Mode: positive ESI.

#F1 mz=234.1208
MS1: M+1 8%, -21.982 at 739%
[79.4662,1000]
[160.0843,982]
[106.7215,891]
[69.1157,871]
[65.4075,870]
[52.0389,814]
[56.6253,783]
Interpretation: The ion is C10H17N3NaO2+. This ion alone may not settle the call. Some main peaks are unassigned, so the spectrum may be mixed. It comes off at 602 s. Energy setting: 50.

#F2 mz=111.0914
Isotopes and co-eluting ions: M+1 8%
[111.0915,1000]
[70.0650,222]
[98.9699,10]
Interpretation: The ion is C6H11N2+. This scan alone may not settle the call. (p = 0.97). It comes off at 603 s. Energy setting: 50.

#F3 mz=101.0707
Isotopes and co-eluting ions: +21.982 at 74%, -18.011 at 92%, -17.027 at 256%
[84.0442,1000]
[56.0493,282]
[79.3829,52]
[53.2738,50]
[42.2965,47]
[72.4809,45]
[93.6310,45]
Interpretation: Precursor loses NH3 to 84.0442, CH3NO to 56.0493. The ion is C4H9N2O+. (p = 1.00). It comes off at 603 s. Energy setting: 50.

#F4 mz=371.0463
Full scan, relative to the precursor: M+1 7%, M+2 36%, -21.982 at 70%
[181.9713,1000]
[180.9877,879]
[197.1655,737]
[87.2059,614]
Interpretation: Likely inorganic or metal-containing ion. (p = 0.80). It comes off at 603 s. Energy setting: 50.

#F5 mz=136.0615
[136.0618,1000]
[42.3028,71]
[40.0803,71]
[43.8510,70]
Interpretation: The ion is C5H6N5+. This scan alone may not settle the call. It comes off at 603 s. Energy setting: 50.

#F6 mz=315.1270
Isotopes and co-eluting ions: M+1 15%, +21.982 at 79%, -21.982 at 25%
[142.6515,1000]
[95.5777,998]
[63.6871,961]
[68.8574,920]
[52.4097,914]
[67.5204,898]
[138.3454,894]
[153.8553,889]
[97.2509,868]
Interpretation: The ion is C10H20N4NaO6+. This ion alone may not settle the call. Some main peaks are unassigned, so the spectrum may be mixed. It comes off at 604 s. Energy setting: 50.

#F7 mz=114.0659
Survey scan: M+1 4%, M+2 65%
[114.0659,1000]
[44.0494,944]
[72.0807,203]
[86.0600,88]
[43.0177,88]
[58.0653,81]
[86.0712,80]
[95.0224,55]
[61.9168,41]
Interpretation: [M+H]+ of C4H7N3O, probably Creatinine, CN1CC(=O)NC1=N. (p = 0.87). It comes off at 604 s. Energy setting: 50.
Possible structures for C4H7N3O [M+H]+ (probability): Creatinine, CN1CC(=O)NC1=N, p=0.87; not listed, p=0.13

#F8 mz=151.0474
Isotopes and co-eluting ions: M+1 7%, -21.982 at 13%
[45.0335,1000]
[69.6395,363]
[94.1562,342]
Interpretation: The ion is C5H8N2NaO2+. This ion alone may not settle the call. (p = 0.95). It comes off at 604 s. Energy setting: 50.

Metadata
Organism: Plasmodium falciparum in human red blood cells
Mass spectrometer: Thermo Orbitrap Exploris 240
Sample: health: infected; time: 12 h; material: red blood cells; strain: PfD7-GFP; treatment: vehicle (DMSO); chromatography: HILIC; Atlantis Premier BEH Z-HILIC (100 x 2.1mm, 1.7um)
Title: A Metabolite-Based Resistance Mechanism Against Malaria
